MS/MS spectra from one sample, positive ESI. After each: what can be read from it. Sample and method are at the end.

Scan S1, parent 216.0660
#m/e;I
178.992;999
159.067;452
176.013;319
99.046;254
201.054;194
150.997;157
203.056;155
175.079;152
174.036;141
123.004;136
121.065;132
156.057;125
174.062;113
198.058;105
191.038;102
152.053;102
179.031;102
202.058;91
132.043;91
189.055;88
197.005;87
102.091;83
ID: Best ion formula, uncertain: C12H10NO3+. This scan alone may not settle the call. It comes off at 3.5 min.

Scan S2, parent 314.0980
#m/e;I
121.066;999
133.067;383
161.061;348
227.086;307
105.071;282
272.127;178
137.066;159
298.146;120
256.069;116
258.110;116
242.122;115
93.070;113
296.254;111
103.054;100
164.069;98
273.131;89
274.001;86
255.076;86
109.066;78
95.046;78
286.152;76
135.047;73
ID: Low-mass fragments fit 121.066 C8H9O+, 103.054 C8H7+, 93.070 C7H9+. No confident formula. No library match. It comes off at 3.6 min.

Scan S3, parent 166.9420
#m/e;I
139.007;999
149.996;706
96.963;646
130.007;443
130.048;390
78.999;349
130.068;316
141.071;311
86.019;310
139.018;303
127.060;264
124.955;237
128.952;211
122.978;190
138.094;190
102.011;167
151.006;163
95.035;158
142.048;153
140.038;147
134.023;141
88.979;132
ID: No confident formula. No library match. It comes off at 3.6 min.

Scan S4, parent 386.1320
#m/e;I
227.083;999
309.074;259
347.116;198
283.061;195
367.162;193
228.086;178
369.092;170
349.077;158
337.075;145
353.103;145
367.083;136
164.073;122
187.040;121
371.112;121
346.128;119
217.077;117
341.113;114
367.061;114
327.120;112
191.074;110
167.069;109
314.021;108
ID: Best ion formula, uncertain: C20H18F2N3O3+. It comes off at 3.6 min.

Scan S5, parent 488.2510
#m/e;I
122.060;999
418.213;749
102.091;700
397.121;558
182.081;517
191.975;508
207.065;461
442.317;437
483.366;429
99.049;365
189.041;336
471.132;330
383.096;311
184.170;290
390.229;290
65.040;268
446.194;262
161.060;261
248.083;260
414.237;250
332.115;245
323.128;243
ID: Low-mass fragments fit 122.060 C7H8NO+. No confident formula. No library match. It comes off at 3.6 min.

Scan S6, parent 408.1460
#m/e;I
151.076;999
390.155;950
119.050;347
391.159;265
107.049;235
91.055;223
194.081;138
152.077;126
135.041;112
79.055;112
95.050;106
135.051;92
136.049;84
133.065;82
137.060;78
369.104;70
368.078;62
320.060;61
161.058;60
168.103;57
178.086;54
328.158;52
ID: Low-mass fragments fit 168.103 C9H14NO2+, 151.076 C9H11O2+, 95.050 C6H7O+. No confident formula. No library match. It comes off at 3.6 min.

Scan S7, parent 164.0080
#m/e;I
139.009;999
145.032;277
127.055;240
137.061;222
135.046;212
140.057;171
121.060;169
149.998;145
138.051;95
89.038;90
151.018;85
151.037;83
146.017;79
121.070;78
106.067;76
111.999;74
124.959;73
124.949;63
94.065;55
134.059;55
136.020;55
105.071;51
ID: No confident formula. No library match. It comes off at 3.5 min.

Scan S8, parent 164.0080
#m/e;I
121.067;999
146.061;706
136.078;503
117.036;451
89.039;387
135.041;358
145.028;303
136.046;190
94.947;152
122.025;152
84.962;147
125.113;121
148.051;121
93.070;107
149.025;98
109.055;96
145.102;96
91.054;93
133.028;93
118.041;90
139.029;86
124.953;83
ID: No confident formula. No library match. It comes off at 3.5 min.

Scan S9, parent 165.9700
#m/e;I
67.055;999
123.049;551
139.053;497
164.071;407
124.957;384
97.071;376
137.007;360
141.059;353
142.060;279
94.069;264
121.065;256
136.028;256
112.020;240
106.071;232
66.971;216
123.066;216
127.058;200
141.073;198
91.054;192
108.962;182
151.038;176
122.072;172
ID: No confident formula. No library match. It comes off at 3.5 min.

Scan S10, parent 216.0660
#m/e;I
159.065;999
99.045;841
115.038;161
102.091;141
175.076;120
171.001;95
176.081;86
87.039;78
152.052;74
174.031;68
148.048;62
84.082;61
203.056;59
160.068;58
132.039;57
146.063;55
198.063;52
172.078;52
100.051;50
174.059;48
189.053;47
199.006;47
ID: Best ion formula, uncertain: C12H10NO3+. This scan alone may not settle the call. It comes off at 3.5 min.

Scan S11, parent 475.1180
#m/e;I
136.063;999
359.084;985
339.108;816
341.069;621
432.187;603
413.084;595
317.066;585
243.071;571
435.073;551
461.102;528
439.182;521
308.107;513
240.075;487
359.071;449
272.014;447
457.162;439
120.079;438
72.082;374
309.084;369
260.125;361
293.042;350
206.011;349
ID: Low-mass fragments fit 72.082 C4H10N+. Ranked ion formulas (unconfirmed): C22H23N2O8S+ (score 0.08, explains 75%). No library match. It comes off at 3.4 min.

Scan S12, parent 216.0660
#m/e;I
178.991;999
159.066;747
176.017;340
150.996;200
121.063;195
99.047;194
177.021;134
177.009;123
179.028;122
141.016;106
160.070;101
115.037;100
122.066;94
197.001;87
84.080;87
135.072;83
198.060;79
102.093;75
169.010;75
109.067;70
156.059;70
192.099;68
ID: Best ion formula, uncertain: C12H10NO3+. This scan alone may not settle the call. Some main peaks are unassigned, so the spectrum may be mixed. It comes off at 3.5 min.

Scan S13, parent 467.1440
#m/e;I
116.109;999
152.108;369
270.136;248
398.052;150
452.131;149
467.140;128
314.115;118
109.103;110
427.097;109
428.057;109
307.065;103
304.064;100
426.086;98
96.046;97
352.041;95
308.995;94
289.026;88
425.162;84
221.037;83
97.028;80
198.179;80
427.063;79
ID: Low-mass fragments fit 152.108 C9H14NO+. No confident formula. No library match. It comes off at 3.4 min.

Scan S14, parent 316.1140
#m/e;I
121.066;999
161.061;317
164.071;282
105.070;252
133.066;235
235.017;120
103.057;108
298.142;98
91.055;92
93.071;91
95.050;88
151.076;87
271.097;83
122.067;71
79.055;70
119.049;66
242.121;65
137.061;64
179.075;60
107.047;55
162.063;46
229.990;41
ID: Low-mass fragments fit 121.066 C8H9O+, 105.070 C8H9+, 79.055 C6H7+. No confident formula. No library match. It comes off at 3.5 min.

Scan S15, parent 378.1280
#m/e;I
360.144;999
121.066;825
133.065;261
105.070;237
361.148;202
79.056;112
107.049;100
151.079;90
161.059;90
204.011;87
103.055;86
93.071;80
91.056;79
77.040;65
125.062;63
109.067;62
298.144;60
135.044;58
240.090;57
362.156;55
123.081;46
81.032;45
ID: Low-mass fragments fit 121.066 C8H9O+, 105.070 C8H9+, 93.071 C7H9+. No confident formula. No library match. It comes off at 3.5 min.

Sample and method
Sample origin: Lecanicillium psalliotae
Instrument: Xevo TQ MS
Strain: H35
Medium: oats
Project: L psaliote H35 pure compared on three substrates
